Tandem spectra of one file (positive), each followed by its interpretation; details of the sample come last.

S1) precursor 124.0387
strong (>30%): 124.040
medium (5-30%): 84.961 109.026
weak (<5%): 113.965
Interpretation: Best ion formula, uncertain: C6H6NO2+. This scan alone may not settle the call. RT = 133 s

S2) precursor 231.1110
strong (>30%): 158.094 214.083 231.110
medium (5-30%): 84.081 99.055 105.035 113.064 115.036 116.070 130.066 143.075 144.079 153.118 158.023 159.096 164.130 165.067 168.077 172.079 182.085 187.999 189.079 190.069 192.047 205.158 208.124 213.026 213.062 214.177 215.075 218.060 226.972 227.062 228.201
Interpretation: The ion is C13H15N2O2+. This scan alone may not settle the call. RT = 134 s

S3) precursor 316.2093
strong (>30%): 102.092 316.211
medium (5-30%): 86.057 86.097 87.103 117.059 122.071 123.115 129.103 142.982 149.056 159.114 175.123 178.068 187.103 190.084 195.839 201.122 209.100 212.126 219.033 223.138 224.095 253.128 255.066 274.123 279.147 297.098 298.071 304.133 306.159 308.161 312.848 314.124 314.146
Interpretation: Best ion formula, uncertain: C16H30NO5+. This scan alone may not settle the call. RT = 134 s

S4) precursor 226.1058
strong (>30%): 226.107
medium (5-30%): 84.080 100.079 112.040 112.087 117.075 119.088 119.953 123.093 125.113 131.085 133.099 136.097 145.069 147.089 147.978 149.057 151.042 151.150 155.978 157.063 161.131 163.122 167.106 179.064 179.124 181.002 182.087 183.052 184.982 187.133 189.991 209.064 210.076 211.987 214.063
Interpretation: Best ion formula, uncertain: C11H16NO4+. This scan alone may not settle the call. RT = 134 s

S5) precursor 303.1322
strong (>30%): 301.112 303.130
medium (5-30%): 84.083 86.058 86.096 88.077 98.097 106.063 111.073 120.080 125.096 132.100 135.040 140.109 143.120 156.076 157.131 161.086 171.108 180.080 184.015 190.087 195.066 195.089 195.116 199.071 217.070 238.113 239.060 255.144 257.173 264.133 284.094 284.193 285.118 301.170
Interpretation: Low-mass fragments fit 140.109 C8H14NO+, 98.097 C6H12N+, 88.077 C4H10NO+, 86.096 C5H12N+. Commonly read as 86.096 (leucine or isoleucine immonium), though other structures fit. RT = 135 s

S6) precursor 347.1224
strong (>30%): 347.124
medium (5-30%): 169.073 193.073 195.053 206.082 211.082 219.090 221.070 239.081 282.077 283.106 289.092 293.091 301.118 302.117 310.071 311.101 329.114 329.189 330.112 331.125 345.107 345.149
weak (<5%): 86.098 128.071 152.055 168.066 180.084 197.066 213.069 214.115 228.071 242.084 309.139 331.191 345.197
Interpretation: Best ion formula, uncertain: C17H19N2O6+. (p = 0.68). RT = 136 s.
Fragment ions: m/z 347.124 precursor; m/z 329.114 C17H17N2O5+ (H2O lost); m/z 311.101 C17H15N2O4+ (2 H2O lost); m/z 301.118 C16H17N2O4+ (CH2O2 lost); m/z 293.091 C17H13N2O3+ (3 H2O lost); m/z 283.106 C16H15N2O3+ (CH2O2 + H2O lost); m/z 282.077 C16H12NO4+ (CH7NO2 lost); m/z 239.081 C14H11N2O2+; m/z 221.070 C14H9N2O+; m/z 219.090 C15H11N2+; m/z 206.082 C11H12NO3+; m/z 168.066 C8H10NO3+; m/z 152.055 C4H10NO5+; m/z 128.071 C6H10NO2+
Candidates for C17H18N2O6 [M+H]+, with the chance of each: 0.35 Nifedipine, COC(=O)C1=C(C)NC(C)=C(C(=O)OC)C1c1ccccc1[N+](=O)[O-]; 0.65 not listed

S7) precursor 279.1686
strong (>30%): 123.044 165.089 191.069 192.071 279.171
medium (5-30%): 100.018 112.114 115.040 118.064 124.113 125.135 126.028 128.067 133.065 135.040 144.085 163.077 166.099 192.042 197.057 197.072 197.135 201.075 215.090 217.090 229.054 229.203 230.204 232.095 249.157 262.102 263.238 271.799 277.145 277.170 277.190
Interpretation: Best ion formula, uncertain: C15H23N2O3+. This scan alone may not settle the call. RT = 136 s

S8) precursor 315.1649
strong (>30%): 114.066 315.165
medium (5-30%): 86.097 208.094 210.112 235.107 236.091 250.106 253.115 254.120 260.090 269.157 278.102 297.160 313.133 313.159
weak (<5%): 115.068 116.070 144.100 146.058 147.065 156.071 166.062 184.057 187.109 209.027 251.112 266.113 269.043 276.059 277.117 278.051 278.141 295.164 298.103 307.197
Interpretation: Low-mass fragments fit 116.070 C5H10NO2+, 86.097 C5H12N+. RT = 138 s

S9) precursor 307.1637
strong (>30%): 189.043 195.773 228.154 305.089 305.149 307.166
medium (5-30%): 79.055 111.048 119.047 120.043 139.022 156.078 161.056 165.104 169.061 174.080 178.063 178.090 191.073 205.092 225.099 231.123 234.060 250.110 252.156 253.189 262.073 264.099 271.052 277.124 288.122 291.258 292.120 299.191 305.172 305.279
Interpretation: The ion is C14H24N2NaO4+. This ion alone may not settle the call. RT = 139 s

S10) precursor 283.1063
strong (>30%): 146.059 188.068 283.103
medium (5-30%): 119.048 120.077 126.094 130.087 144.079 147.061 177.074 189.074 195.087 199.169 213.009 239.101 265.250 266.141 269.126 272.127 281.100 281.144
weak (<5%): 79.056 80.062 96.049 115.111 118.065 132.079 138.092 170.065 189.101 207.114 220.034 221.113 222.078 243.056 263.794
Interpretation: Ion C16H15N2O3+, likely [M+H]+ of C16H14N2O3; structure open. This scan alone may not settle the call. (p = 0.91). RT = 139 s.
Fragment ions: m/z 188.068 C11H10NO2+ (C5H5NO lost); m/z 146.059 C9H8NO+; m/z 132.079 C9H10N+; m/z 119.048 C8H7O+; m/z 118.065 C8H8N+

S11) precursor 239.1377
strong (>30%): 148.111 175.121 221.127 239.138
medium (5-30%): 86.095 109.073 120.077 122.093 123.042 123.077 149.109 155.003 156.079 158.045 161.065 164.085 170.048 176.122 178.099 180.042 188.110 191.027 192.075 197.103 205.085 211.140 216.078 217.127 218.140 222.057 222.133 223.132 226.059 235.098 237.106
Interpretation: The ion is C12H19N2O3+. This scan alone may not settle the call. RT = 140 s

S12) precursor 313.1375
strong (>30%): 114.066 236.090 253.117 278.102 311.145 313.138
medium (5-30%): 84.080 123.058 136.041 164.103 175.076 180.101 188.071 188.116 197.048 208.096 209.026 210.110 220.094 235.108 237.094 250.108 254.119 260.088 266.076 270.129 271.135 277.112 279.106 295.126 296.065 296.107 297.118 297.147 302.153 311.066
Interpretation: Best ion formula, uncertain: C14H21N2O6+. (p = 0.80). RT = 140 s.
Fragment ions: m/z 313.138 precursor; m/z 295.126 C14H19N2O5+ (H2O lost); m/z 278.102 C14H16NO5+ (H2O + NH3 lost); m/z 253.117 C12H17N2O4+ (C2H4O2 lost); m/z 250.108 C13H16NO4+ (CH5NO2 lost); m/z 236.090 C12H14NO4+ (C2H7NO2 lost); m/z 235.108 C12H15N2O3+ (C2H6O3 lost); m/z 208.096 C11H14NO3+; m/z 188.071 C11H10NO2+; m/z 180.101 C10H14NO2+; m/z 175.076 C11H11O2+; m/z 84.080 C5H10N+

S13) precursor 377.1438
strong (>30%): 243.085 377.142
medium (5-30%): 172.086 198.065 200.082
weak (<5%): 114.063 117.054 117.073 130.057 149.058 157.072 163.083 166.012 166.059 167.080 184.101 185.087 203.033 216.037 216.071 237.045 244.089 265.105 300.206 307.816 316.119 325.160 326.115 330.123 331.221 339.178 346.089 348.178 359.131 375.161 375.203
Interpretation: Tentatively Riboflavin, Cc1cc2nc3c(=O)[nH]c(=O)nc-3n(CC(O)C(O)C(O)CO)c2cc1C (C17H20N4O6, [M+H]+). Likely class: Pteridines and derivatives. (p = 0.60). RT = 143 s.
Fragment ions: m/z 377.142 precursor; m/z 359.131 C17H19N4O5+ (H2O lost); m/z 200.082 C11H10N3O+; m/z 198.065 C11H8N3O+; m/z 172.086 C10H10N3+; m/z 167.080 C8H11N2O2+; m/z 166.012 C7H4NO4+; m/z 163.083 C4H11N4O3+; m/z 157.072 C5H9N4O2+; m/z 117.054 C5H9O3+
Candidates for C17H20N4O6 [M+H]+, with the chance of each: 0.60 Riboflavin, Cc1cc2nc3c(=O)[nH]c(=O)nc-3n(CC(O)C(O)C(O)CO)c2cc1C; 0.11 Cc1cc2nc(-c3nnco3)c(=O)n(CC(O)C(O)C(O)CO)c2cc1C; 0.08 Cc1cc2nc3[nH]c(=O)n(CC(O)C(O)C(O)CO)c(=O)c3nc2cc1C; 0.08 Cc1cccc2c1nc1c(=O)n(C)c(=O)nc-1n2CC(O)C(O)C(O)CO; 0.13 not listed

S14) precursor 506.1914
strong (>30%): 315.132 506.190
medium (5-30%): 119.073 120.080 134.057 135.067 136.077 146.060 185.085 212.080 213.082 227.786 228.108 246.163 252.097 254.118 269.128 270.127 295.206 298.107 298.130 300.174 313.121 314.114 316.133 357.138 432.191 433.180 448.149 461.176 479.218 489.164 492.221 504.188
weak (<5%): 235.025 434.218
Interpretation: Ion C27H28N3O7+, likely [M+H]+ of C27H27N3O7; structure open. Likely class: Carboxylic acids and derivatives. This scan alone may not settle the call. (p = 0.92). RT = 143 s.
Fragment ions: m/z 506.190 precursor; m/z 489.164 C27H25N2O7+ (NH3 lost); m/z 448.149 C24H22N3O6+ (C3H6O lost); m/z 432.191 C25H26N3O4+ (C2H2O3 lost); m/z 357.138 C26H17N2+; m/z 315.132 C17H19N2O4+; m/z 314.114 C16H16N3O4+; m/z 298.130 C14H20NO6+; m/z 298.107 C17H16NO4+; m/z 269.128 C16H17N2O2+; m/z 254.118 C16H16NO2+; m/z 252.097 C11H14N3O4+; m/z 235.025 C11H7O6+; m/z 228.108 C7H18NO7+; m/z 212.080 C12H10N3O+; m/z 146.060 C9H8NO+; m/z 136.077 C8H10NO+; m/z 134.057 C3H8N3O3+; m/z 120.080 C8H10N+
Candidates for C27H27N3O7 [M+H]+, with the chance of each: 0.13 NC1Cc2ccc(O)c(c2)Oc2ccc(cc2)CC(C(=O)O)NC(=O)C(Cc2ccc(O)cc2)NC1=O (in silico); 0.87 not listed

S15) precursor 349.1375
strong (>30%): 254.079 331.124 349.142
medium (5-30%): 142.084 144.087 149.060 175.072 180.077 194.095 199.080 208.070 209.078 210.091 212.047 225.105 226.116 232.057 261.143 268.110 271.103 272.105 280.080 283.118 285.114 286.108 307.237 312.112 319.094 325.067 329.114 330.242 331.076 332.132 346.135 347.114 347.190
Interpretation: Best ion formula, uncertain: C17H21N2O6+. This scan alone may not settle the call. RT = 143 s

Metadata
Organism: Mus musculus
Instrument: maXis
Study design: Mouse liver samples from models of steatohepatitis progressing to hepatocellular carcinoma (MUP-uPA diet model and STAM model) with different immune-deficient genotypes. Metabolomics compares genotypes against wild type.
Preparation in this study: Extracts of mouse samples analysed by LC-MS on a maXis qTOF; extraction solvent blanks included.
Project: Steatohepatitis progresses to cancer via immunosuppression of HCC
